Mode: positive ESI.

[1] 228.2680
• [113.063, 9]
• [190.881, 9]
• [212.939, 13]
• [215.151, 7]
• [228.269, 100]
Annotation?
Ion formula probably C15H34N+. tR 304 s.

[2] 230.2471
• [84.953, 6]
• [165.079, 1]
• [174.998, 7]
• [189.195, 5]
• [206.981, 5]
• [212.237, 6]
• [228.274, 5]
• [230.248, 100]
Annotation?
Ion formula probably C14H32NO+. tR 301 s.

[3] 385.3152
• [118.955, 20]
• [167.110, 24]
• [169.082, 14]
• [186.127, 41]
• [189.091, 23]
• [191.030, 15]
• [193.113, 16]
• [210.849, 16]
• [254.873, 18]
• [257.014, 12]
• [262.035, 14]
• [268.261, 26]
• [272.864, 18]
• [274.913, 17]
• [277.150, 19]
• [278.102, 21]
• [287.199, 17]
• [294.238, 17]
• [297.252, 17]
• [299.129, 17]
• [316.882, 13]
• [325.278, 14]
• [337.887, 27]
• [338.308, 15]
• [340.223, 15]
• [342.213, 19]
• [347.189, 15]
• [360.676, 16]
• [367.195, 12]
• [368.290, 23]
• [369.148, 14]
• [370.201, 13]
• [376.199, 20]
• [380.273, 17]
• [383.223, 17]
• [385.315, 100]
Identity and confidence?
Ion formula probably C20H41N4O3+. A better scan would help confirm this. Some main peaks are unassigned, so the spectrum may be mixed. tR 304 s.

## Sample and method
Organism or sample type: Homo sapiens
Instrument: maXis
Clinical group: healthy
Material: skin swab, upper back
Time: Week 7
Method: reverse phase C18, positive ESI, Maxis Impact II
Dataset: Lululemon clothes study
Tags: clothes, beauty
Accession: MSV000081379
